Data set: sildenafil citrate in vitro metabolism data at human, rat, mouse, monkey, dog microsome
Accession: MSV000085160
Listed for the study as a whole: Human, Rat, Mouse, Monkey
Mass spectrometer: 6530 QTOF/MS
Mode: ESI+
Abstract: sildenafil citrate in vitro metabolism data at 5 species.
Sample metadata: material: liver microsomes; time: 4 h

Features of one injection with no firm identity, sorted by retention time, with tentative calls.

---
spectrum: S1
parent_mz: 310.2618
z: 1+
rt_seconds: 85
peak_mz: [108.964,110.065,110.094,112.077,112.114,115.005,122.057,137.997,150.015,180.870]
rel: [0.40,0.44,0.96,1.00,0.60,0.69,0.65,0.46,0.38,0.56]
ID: Unknown.

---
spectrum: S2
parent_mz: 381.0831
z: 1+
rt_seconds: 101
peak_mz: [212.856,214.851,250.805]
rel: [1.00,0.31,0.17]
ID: Reads as inorganic or metal-containing ion.

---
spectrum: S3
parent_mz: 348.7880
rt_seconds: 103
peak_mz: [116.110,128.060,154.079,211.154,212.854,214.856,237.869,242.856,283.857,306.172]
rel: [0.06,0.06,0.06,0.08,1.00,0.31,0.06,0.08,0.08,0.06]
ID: Reads as inorganic or metal-containing ion.

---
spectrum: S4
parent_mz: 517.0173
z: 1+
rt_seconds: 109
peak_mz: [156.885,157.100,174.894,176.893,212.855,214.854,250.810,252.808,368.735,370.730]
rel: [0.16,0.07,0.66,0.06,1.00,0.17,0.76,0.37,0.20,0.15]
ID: Reads as inorganic or metal-containing ion.

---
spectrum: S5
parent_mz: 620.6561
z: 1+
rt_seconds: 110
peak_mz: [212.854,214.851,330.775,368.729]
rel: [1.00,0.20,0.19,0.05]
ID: Reads as inorganic or metal-containing ion.

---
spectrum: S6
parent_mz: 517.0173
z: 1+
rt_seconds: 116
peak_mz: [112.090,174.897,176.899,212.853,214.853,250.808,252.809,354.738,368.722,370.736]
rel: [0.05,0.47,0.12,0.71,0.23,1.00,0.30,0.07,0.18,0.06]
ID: Reads as inorganic or metal-containing ion.

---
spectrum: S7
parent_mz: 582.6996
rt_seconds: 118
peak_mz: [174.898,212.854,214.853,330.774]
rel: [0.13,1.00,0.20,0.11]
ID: Reads as inorganic or metal-containing ion.

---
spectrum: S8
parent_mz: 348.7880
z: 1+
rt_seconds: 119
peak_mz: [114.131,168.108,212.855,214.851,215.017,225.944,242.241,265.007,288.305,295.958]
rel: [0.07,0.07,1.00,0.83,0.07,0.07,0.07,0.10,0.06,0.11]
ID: Reads as inorganic or metal-containing ion.

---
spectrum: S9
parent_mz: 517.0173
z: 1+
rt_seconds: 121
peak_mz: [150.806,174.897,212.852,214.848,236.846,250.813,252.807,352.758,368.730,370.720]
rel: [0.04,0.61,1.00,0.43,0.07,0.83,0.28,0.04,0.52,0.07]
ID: Reads as inorganic or metal-containing ion.

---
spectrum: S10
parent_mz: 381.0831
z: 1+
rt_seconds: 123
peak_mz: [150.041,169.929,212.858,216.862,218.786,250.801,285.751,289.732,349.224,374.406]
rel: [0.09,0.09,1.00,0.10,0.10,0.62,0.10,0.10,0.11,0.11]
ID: Reads as inorganic or metal-containing ion.

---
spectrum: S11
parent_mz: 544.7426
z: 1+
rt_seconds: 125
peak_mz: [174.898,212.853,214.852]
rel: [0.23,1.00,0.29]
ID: Reads as inorganic or metal-containing ion.

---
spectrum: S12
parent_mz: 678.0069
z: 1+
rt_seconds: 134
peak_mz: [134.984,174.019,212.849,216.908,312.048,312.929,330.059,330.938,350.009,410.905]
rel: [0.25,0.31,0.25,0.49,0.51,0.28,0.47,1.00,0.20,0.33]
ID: Ion formula probably C15H24KN5O17P3+.

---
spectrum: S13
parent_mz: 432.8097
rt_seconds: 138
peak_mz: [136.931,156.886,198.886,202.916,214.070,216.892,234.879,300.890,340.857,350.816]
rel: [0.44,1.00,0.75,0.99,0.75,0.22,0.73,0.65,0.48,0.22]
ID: Reads as inorganic or metal-containing ion.

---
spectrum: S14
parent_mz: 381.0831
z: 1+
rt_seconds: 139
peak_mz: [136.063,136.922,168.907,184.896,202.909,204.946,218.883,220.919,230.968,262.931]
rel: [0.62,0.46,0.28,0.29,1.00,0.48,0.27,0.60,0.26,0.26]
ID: Reads as inorganic or metal-containing ion.

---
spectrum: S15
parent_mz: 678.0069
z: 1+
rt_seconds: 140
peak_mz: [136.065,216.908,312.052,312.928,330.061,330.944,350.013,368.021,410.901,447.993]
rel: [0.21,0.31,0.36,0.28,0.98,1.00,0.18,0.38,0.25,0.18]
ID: Ion formula probably C15H24KN5O17P3+.

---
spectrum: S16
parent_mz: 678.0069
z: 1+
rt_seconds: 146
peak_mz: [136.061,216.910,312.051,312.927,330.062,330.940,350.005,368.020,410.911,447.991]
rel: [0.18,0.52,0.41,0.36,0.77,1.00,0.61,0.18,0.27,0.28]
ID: Ion formula probably C15H24KN5O17P3+.
Fragment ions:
  136.061: C4H10NO4+
  216.910: C3H2KNO4P2+•
  330.940: C5H10KO10P2+

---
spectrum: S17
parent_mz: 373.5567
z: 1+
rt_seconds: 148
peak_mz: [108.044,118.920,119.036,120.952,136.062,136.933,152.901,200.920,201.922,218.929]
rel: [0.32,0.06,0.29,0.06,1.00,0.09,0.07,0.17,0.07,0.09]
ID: Fragments with one fitting formula: 136.062 C5H6N5+, 119.036 C5H3N4+, 108.044 C6H6NO+.

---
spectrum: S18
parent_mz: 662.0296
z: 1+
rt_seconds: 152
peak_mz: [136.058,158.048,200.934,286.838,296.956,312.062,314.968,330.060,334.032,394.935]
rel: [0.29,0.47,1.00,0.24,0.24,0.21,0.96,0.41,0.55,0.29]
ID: Ion formula probably C15H24N5NaO17P3+. This scan alone may not settle the call.
Chance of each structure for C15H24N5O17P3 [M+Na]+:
  0.09 ADP-ribose 1''-phosphate, Nc1ncnc2c1ncn2C1OC(COP(=O)(O)OP(=O)(O)OCC2OC(OP(=O)(O)O)C(O)C2O)C(O)C1O
  0.08 ADP-ribose 2'-phosphate, Nc1ncnc2c1ncn2C1OC(COP(=O)(O)OP(=O)(O)OC2OC(CO)C(O)C2O)C(O)C1OP(=O)(O)O
  0.04 Nc1ncnc2c1ncn2C1OC(COP(=O)(O)OP(=O)(O)OCC2OC(O)C(O)C2O)C(O)C1OP(=O)(O)O
  0.04 Nc1ncnc2c1ncn2C1OC(COP(=O)(O)OP(=O)(O)OP(=O)(O)OCC2OC(O)C(O)C2O)C(O)C1O
  0.75 something else

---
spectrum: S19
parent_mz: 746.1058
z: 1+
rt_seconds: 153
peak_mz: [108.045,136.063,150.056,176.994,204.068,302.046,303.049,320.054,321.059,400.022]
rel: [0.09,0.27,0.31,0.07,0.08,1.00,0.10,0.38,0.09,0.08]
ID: Fragments with one fitting formula: 136.063 C5H6N5+, 108.045 C6H6NO+.

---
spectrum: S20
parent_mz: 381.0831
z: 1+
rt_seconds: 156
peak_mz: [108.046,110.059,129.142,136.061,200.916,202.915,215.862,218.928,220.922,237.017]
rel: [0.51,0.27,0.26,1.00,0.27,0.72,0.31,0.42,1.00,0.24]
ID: Reads as inorganic or metal-containing ion.

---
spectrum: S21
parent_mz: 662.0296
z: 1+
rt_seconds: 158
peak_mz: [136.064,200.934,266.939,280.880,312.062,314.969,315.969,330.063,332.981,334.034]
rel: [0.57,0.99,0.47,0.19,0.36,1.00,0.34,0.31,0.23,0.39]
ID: Ion formula probably C15H24N5NaO17P3+. Likely class: Purine nucleotides.
Chance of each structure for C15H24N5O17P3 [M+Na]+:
  0.07 ADP-ribose 2'-phosphate, Nc1ncnc2c1ncn2C1OC(COP(=O)(O)OP(=O)(O)OC2OC(CO)C(O)C2O)C(O)C1OP(=O)(O)O
  0.06 ADP-ribose 1''-phosphate, Nc1ncnc2c1ncn2C1OC(COP(=O)(O)OP(=O)(O)OCC2OC(OP(=O)(O)O)C(O)C2O)C(O)C1O
  0.87 something else

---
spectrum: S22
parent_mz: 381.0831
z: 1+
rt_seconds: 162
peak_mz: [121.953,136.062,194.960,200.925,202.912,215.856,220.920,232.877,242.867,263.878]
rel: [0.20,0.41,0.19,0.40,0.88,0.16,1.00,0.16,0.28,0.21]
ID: Reads as inorganic or metal-containing ion.

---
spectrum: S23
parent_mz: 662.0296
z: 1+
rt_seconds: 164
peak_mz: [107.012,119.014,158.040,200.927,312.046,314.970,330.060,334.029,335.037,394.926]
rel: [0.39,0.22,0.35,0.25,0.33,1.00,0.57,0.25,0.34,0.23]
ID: Ion formula probably C15H24N5NaO17P3+. This scan alone may not settle the call.
Fragment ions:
  107.012: C4H4NaO2+
Chance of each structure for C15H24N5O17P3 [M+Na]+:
  0.14 ADP-ribose 2'-phosphate, Nc1ncnc2c1ncn2C1OC(COP(=O)(O)OP(=O)(O)OC2OC(CO)C(O)C2O)C(O)C1OP(=O)(O)O
  0.07 Nc1ncnc2c1ncn2C1OC(COP(=O)(O)OP(=O)(O)OCC2OC(O)C(O)C2O)C(O)C1OP(=O)(O)O
  0.06 ADP-ribose 1''-phosphate, Nc1ncnc2c1ncn2C1OC(COP(=O)(O)OP(=O)(O)OCC2OC(OP(=O)(O)O)C(O)C2O)C(O)C1O
  0.73 something else

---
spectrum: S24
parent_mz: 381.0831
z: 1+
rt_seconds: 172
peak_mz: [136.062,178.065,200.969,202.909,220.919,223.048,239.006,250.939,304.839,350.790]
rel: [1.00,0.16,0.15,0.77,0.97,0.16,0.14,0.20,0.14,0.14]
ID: Reads as inorganic or metal-containing ion.

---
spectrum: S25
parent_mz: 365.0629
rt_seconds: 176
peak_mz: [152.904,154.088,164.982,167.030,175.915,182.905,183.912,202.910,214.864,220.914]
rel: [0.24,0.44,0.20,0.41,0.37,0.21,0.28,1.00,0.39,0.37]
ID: Reads as inorganic or metal-containing ion.

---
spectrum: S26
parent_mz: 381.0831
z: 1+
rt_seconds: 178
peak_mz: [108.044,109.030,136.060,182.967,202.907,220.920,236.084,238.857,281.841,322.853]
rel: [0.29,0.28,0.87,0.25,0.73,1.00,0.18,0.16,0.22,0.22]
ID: Reads as inorganic or metal-containing ion.

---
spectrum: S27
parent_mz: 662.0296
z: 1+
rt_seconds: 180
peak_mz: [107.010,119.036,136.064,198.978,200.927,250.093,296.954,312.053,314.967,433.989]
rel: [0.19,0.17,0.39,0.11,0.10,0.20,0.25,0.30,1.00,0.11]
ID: Ion formula probably C15H24N5NaO17P3+. This scan alone may not settle the call.
Fragment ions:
  107.010: C4H4NaO2+
  119.036: C5H3N4+
  296.954: C5H8NaO9P2+
Chance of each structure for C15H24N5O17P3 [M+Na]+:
  0.10 ADP-ribose 2'-phosphate, Nc1ncnc2c1ncn2C1OC(COP(=O)(O)OP(=O)(O)OC2OC(CO)C(O)C2O)C(O)C1OP(=O)(O)O
  0.08 ADP-ribose 1''-phosphate, Nc1ncnc2c1ncn2C1OC(COP(=O)(O)OP(=O)(O)OCC2OC(OP(=O)(O)O)C(O)C2O)C(O)C1O
  0.04 Nc1ncnc2c1ncn2C1OC(COP(=O)(O)OP(=O)(O)OCC2OC(O)C(O)C2O)C(O)C1OP(=O)(O)O
  0.03 Nc1ncnc2c1ncn2C1OC(COP(=O)(O)OP(=O)(O)OP(=O)(O)OCC2OC(O)C(O)C2O)C(O)C1O
  0.75 something else

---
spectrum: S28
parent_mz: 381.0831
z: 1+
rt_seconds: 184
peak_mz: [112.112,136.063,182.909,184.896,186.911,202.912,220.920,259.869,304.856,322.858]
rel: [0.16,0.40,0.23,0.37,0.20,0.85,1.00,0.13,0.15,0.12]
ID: Reads as inorganic or metal-containing ion.

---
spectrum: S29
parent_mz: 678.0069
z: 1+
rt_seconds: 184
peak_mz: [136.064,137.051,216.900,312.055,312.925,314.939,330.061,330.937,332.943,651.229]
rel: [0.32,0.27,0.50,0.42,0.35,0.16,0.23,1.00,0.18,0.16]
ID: Reads as inorganic or metal-containing ion.

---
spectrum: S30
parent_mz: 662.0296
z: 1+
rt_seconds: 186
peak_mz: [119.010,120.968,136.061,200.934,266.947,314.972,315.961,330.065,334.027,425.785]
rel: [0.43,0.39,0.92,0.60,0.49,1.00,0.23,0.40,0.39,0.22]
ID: Ion formula probably C15H24N5NaO17P3+. This scan alone may not settle the call.
Fragment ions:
  119.010: C5H4NaO2+
  120.968: C2H2O4P+
  136.061: C4H10NO4+

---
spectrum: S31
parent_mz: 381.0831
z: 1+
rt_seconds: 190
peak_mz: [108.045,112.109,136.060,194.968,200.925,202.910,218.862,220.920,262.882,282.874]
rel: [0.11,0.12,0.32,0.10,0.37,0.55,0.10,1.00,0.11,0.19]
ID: Reads as inorganic or metal-containing ion.

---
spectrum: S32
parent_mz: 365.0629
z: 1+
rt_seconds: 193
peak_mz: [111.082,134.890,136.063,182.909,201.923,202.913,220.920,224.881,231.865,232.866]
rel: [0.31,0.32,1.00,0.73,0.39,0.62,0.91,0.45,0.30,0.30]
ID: Reads as inorganic or metal-containing ion.

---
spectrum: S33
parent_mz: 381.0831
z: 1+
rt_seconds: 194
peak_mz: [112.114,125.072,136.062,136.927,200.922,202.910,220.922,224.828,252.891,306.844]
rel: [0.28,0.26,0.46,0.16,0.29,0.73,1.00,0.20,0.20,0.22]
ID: Reads as inorganic or metal-containing ion.

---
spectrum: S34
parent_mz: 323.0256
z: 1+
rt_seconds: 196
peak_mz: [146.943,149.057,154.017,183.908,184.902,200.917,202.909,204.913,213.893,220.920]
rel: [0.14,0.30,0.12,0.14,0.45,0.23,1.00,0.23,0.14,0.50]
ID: Reads as inorganic or metal-containing ion.
